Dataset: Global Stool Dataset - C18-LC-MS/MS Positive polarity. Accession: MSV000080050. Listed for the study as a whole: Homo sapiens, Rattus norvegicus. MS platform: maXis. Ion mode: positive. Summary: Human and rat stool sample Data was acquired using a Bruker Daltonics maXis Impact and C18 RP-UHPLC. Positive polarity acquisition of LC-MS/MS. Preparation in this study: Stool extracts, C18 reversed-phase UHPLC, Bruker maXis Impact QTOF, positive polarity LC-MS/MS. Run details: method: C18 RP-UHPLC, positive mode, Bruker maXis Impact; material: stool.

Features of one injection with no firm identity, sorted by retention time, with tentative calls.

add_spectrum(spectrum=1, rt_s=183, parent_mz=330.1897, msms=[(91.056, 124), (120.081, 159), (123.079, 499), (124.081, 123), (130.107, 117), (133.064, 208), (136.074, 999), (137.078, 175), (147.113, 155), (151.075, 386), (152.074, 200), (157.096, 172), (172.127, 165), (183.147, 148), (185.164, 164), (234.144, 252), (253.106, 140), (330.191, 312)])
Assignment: Low-mass fragments fit 120.081 C8H10N+. Often a marker: 120.081 (phenylalanine immonium); isomers are possible. Formula: undetermined. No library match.

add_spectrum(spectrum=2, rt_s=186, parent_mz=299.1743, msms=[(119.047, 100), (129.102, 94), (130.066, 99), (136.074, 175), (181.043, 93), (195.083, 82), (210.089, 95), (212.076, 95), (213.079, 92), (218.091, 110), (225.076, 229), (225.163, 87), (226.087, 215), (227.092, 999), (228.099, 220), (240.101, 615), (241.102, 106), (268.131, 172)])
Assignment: Best ion formula, uncertain: C18H23N2O2+. (p = 0.55).
Peak assignments: 240.101 C15H14NO2+; 227.092 C14H13NO2+•; 226.087 C14H12NO2+; 225.163 C17H21+; 129.102 C6H13N2O+

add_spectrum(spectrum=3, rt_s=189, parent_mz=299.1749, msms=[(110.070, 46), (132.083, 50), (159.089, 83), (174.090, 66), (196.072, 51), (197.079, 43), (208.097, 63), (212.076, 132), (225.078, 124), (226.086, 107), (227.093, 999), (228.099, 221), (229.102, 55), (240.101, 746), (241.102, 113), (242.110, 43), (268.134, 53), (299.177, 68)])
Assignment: Precursor loses C3H9N to 240.101. Ranked ion formulas (unconfirmed): C18H23N2O2+, score 0.65. If right, neutral C18H22N2O2, [M+H]+. Under C18H23N2O2+: fragment formulas: 268.134 C17H18NO2+, 240.101 C15H14NO2+, 226.086 C14H12NO2+. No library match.

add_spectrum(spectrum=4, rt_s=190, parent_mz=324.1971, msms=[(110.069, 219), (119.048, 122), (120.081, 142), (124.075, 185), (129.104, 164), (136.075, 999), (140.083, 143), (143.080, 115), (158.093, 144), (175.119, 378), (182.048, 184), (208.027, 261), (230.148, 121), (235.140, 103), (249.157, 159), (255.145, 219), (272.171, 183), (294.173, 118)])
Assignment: Low-mass fragments fit 120.081 C8H10N+. Formula: undetermined. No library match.

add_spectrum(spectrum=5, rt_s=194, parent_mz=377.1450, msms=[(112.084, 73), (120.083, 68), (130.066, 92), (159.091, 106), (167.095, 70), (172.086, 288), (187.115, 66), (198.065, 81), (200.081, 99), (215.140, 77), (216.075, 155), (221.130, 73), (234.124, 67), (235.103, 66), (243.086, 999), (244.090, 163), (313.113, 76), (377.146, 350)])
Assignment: Tentatively Riboflavin, Cc1cc2nc3c(=O)[nH]c(=O)nc-3n(CC(O)C(O)C(O)CO)c2cc1C (C17H20N4O6, [M+H]+). Likely class: Pteridines and derivatives. (p = 0.56).
Ranked candidates for C17H20N4O6 [M+H]+: Riboflavin, Cc1cc2nc3c(=O)[nH]c(=O)nc-3n(CC(O)C(O)C(O)CO)c2cc1C: 56%; Cc1ccc2c(nc3c(=O)[nH]c(=O)nc-3n2CC(O)C(O)C(O)CO)c1C: 9%; something else: 35%
Peak assignments: 377.146 C17H21N4O6+ precursor; 313.113 C12H17N4O6+; 235.103 C7H15N4O5+; 216.075 C8H12N2O5+•; 200.081 C11H10N3O+; 198.065 C11H8N3O+; 172.086 C10H10N3+; 159.091 C10H11N2+; 130.066 C9H8N+

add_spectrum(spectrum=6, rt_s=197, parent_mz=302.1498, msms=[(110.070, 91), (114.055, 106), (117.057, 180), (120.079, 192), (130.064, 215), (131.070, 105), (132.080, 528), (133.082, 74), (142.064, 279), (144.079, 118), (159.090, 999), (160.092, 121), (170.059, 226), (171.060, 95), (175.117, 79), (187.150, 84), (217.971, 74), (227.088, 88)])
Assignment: Likely formula C16H19N3O3 ([M+H]+, ion C16H20N3O3+). (p = 0.79).
Ranked candidates for C16H19N3O3 [M+H]+: trp-pro, NC(Cc1c[nH]c2ccccc12)C(=O)N1CCCC1C(=O)O: 23%; something else: 77%
Peak assignments: 170.059 C11H8NO+; 159.090 C10H11N2+; 142.064 C10H8N+; 132.080 C9H10N+; 117.057 C8H7N+•; 114.055 C5H8NO2+

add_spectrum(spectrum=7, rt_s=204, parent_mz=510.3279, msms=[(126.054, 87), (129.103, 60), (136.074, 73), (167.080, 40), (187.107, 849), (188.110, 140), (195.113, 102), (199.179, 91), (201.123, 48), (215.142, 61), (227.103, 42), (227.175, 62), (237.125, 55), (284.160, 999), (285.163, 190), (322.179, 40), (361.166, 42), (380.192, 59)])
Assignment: Likely formula C25H43N5O6 ([M+H]+, ion C25H44N5O6+). This scan alone may not settle the call. (p = 0.89).
Peak assignments: 380.192 C17H26N5O5+; 284.160 C13H22N3O4+; 227.175 C12H23N2O2+; 227.103 C10H15N2O4+; 215.142 C15H19O+; 201.123 C9H17N2O3+; 195.113 C10H15N2O2+; 187.107 C8H15N2O3+; 129.103 C6H13N2O+; 126.054 C6H8NO2+

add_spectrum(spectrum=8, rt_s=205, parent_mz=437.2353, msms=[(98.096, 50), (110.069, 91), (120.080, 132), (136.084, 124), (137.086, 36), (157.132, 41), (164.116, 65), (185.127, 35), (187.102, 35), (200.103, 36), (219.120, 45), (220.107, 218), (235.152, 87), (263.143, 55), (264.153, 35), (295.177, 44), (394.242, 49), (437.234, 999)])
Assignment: Low-mass fragments fit 120.080 C8H10N+, 98.096 C6H12N+. Often a marker: 120.080 (phenylalanine immonium); isomers are possible. Formula: undetermined. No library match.

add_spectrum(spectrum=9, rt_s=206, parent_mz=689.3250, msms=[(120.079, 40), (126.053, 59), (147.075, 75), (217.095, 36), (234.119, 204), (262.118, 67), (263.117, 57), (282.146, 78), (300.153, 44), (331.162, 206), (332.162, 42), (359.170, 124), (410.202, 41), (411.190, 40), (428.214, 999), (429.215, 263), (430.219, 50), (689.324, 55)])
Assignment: Likely formula C31H44N8O10 ([M+H]+, ion C31H45N8O10+). (p = 0.89).
Peak assignments: 689.324 C31H45N8O10+ precursor; 428.214 C18H30N5O7+; 263.117 C17H15N2O+; 262.118 C13H16N3O3+; 234.119 C7H16N5O4+; 147.075 C5H11N2O3+

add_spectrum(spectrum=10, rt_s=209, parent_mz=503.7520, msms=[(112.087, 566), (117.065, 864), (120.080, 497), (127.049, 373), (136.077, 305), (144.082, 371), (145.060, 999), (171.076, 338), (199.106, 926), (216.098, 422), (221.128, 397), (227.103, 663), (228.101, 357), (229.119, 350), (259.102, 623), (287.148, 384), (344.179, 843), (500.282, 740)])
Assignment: Low-mass fragments fit 145.060 C5H9N2O3+, 127.049 C5H7N2O2+, 120.080 C8H10N+, 117.065 C4H9N2O2+. Often a marker: 120.080 (phenylalanine immonium); isomers are possible. Formula: undetermined. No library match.

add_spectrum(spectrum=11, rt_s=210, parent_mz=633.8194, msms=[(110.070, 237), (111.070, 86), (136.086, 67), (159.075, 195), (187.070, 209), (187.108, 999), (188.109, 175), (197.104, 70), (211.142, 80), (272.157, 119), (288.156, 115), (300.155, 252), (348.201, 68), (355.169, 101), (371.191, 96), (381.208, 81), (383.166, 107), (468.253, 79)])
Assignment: Low-mass fragments fit 159.075 C6H11N2O3+, 136.086 C7H10N3+, 110.070 C5H8N3+. Often a marker: 110.070 (histidine immonium); isomers are possible. Formula: undetermined. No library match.

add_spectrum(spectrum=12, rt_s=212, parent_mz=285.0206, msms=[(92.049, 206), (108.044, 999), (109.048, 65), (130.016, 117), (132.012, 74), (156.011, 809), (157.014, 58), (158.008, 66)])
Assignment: Likely Sulfachloropyridazine, Nc1ccc(S(=O)(=O)Nc2ccc(Cl)nn2)cc1 (C10H9ClN4O2S, [M+H]+). (p = 0.89).
Ranked candidates for C10H9ClN4O2S [M+H]+: Sulfachloropyridazine, Nc1ccc(S(=O)(=O)Nc2ccc(Cl)nn2)cc1: 89%; Sulfaclozine, Nc1ccc(S(=O)(=O)Nc2cncc(Cl)n2)cc1: 4%; something else: 7%
Peak assignments: 156.011 C6H6NO2S+; 132.012 C4H6NO2S+; 130.016 C4H5ClN3+; 108.044 C6H6NO+; 92.049 C6H6N+

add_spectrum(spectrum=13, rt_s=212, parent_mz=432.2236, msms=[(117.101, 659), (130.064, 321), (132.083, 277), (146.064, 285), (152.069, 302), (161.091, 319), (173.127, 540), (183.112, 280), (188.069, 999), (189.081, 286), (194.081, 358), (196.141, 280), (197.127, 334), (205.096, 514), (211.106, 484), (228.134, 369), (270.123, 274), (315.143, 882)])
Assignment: [M+H]+ of C21H29N5O5; probably CC(C)C(N)C(=O)NC(CCC(N)=O)C(=O)NC(Cc1c[nH]c2ccccc12)C(=O)O or a near isomer. (p = 0.71).
Ranked candidates for C21H29N5O5 [M+H]+: CC(C)C(N)C(=O)NC(CCC(N)=O)C(=O)NC(Cc1c[nH]c2ccccc12)C(=O)O: 71%; something else: 29%
Peak assignments: 315.143 C16H19N4O3+; 270.123 C15H16N3O2+; 228.134 C10H18N3O3+; 205.096 C11H13N2O2+; 197.127 C10H17N2O2+; 194.081 C10H12NO3+; 188.069 C11H10NO2+; 183.112 C9H15N2O2+; 161.091 C6H13N2O3+; 152.069 C6H8N4O+•; 130.064 C9H8N+

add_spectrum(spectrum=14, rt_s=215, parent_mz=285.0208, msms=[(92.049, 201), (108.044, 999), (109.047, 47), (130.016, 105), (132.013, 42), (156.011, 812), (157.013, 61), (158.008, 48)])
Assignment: Likely Sulfachloropyridazine, Nc1ccc(S(=O)(=O)Nc2ccc(Cl)nn2)cc1 (C10H9ClN4O2S, [M+H]+). Likely class: Benzene and substituted derivatives. (p = 0.90).
Ranked candidates for C10H9ClN4O2S [M+H]+: Sulfachloropyridazine, Nc1ccc(S(=O)(=O)Nc2ccc(Cl)nn2)cc1: 90%; Sulfaclozine, Nc1ccc(S(=O)(=O)Nc2cncc(Cl)n2)cc1: 4%; something else: 6%
Peak assignments: 156.011 C6H6NO2S+; 130.016 C4H5ClN3+; 108.044 C6H6NO+; 92.049 C6H6N+

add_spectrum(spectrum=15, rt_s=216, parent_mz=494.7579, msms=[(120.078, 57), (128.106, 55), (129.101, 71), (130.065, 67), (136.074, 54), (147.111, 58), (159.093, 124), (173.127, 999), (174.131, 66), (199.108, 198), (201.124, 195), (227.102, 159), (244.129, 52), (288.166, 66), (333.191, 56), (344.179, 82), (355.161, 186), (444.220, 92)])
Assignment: Low-mass fragments fit 147.111 C6H15N2O2+, 130.065 C9H8N+. Formula: undetermined. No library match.

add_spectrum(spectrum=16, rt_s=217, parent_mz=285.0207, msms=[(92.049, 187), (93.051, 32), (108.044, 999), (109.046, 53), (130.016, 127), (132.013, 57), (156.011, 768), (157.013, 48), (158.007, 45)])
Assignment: Likely Sulfachloropyridazine, Nc1ccc(S(=O)(=O)Nc2ccc(Cl)nn2)cc1 (C10H9ClN4O2S, [M+H]+). (p = 0.90).
Ranked candidates for C10H9ClN4O2S [M+H]+: Sulfachloropyridazine, Nc1ccc(S(=O)(=O)Nc2ccc(Cl)nn2)cc1: 90%; Sulfaclozine, Nc1ccc(S(=O)(=O)Nc2cncc(Cl)n2)cc1: 4%; something else: 6%
Peak assignments: 156.011 C6H6NO2S+; 130.016 C4H5ClN3+; 108.044 C6H6NO+; 92.049 C6H6N+

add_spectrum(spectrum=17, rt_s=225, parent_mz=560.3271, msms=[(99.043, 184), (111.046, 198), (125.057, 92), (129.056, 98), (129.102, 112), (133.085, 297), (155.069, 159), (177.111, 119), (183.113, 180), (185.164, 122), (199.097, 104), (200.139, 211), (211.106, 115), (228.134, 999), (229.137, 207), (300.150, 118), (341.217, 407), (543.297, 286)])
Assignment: Likely formula C24H46O13 ([M+NH4]+, ion C24H50NO13+). This scan alone may not settle the call. (p = 0.76).
Peak assignments: 543.297 C24H47O13+; 341.217 C15H33O8+; 300.150 C22H20O+•; 199.097 C10H15O4+; 177.111 C8H17O4+; 155.069 C8H11O3+; 133.085 C6H13O3+

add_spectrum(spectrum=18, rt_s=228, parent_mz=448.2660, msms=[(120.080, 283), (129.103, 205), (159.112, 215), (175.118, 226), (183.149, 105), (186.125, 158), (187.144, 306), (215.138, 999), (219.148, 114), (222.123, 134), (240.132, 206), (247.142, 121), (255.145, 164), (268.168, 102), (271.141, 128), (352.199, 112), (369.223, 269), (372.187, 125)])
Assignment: Low-mass fragments fit 129.103 C6H13N2O+, 120.080 C8H10N+. Often a marker: 120.080 (phenylalanine immonium); isomers are possible. Formula: undetermined. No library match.

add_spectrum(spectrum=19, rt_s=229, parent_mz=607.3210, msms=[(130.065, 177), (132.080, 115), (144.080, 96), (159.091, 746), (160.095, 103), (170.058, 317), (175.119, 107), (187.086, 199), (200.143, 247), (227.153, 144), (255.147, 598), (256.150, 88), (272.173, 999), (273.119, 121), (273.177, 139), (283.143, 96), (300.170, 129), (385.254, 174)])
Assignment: Low-mass fragments fit 159.091 C10H11N2+, 144.080 C10H10N+, 132.080 C9H10N+, 130.065 C9H8N+. Often a marker: 159.091 (tryptophan immonium), 130.065 (indole methylene); isomers are possible. Formula: undetermined. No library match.

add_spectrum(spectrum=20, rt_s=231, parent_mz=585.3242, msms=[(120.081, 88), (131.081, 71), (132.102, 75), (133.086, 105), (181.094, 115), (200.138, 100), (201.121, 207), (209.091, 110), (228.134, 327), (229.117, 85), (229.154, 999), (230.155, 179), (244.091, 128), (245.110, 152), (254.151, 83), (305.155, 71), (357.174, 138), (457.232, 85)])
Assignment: Likely formula C26H44N6O9 ([M+H]+, ion C26H45N6O9+). This scan alone may not settle the call. (p = 0.90).
Peak assignments: 305.155 C10H21N6O5+; 245.110 C5H17N4O7+; 229.154 C11H21N2O3+; 229.117 C10H17N2O4+; 228.134 C10H18N3O3+; 209.091 C10H13N2O3+; 200.138 C9H18N3O2+; 133.086 C6H13O3+; 132.102 C6H14NO2+; 131.081 C5H11N2O2+; 120.081 C8H10N+

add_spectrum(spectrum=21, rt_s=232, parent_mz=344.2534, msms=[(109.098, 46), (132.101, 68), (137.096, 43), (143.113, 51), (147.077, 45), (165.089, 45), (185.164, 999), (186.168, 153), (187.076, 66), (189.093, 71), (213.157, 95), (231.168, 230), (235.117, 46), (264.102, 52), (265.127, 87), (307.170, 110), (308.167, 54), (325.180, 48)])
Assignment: Likely formula C17H33N3O4 ([M+H]+, ion C17H34N3O4+). (p = 0.76).
Ranked candidates for C17H33N3O4 [M+H]+: Leu-Val-Ile, CCC(C)C(NC(=O)C(NC(=O)C(N)CC(C)C)C(C)C)C(=O)O: 5%; Leu-Val-Leu, CC(C)CC(N)C(=O)NC(C(=O)NC(CC(C)C)C(=O)O)C(C)C: 4%; Ile-Val-Ile, CCC(C)C(N)C(=O)NC(C(=O)NC(C(=O)O)C(C)CC)C(C)C: 3%; something else: 88%
Peak assignments: 231.168 C11H23N2O3+; 185.164 C10H21N2O+; 147.077 C5H11N2O3+; 137.096 C9H13O+; 132.101 C6H14NO2+

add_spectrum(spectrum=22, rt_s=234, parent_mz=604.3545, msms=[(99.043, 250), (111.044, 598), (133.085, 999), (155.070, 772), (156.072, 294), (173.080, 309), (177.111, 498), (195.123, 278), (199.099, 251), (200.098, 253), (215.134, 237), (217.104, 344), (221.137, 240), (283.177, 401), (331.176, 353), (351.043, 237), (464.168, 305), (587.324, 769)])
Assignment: Best ion formula, uncertain: C26H54NO14+. This scan alone may not settle the call. (p = 0.76).
Peak assignments: 587.324 C26H51O14+; 331.176 C16H27O7+; 283.177 C15H25NO4+•; 221.137 C10H21O5+; 199.099 C13H13NO+•; 177.111 C8H17O4+; 173.080 C8H13O4+; 155.070 C8H11O3+; 133.085 C6H13O3+; 111.044 C6H7O2+; 99.043 C5H7O2+

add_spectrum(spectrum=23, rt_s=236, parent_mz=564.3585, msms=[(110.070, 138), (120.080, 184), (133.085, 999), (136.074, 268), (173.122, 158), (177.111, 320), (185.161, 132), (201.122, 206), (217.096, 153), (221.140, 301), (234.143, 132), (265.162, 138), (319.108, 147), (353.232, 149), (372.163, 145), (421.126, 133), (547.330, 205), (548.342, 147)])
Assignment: Composition C24H54NO13+; not identified further. This scan alone may not settle the call.

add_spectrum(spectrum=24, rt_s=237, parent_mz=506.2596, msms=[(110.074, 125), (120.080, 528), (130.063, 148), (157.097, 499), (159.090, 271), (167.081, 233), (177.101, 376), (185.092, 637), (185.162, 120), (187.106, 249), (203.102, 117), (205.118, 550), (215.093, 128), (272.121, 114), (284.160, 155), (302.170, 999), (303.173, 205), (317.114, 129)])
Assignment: Best ion formula, uncertain: C24H36N5O7+. (p = 0.53).
Peak assignments: 317.114 C16H17N2O5+; 302.170 C13H24N3O5+; 284.160 C13H22N3O4+; 205.118 C8H17N2O4+; 203.102 C8H15N2O4+; 187.106 C8H15N2O3+; 185.092 C8H13N2O3+; 177.101 C10H13N2O+; 167.081 C8H11N2O2+; 157.097 C7H13N2O2+; 120.080 C8H10N+

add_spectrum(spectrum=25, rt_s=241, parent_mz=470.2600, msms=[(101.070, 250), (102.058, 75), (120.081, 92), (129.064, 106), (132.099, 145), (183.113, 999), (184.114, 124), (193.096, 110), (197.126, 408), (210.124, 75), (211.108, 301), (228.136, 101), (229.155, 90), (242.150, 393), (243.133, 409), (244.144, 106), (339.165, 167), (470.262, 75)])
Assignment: Likely formula C21H35N5O7 ([M+H]+, ion C21H36N5O7+). (p = 0.83).
Ranked candidates for C21H35N5O7 [M+H]+: CC(C)CC(NC(=O)C(CCC(N)=O)NC(=O)C(NC(=O)C1CCC(=O)N1)C(C)C)C(=O)O (in silico): 8%; CCC(C)C(NC(=O)C(CCC(N)=O)NC(=O)C(NC(=O)C1CCC(=O)N1)C(C)C)C(=O)O (in silico): 7%; something else: 85%
Peak assignments: 470.262 C21H36N5O7+ precursor; 339.165 C15H23N4O5+; 244.144 C14H18N3O+; 243.133 C11H19N2O4+; 229.155 C11H21N2O3+; 211.108 C10H15N2O3+; 197.126 C8H15N5O+•; 193.096 C10H13N2O2+; 183.113 C9H15N2O2+
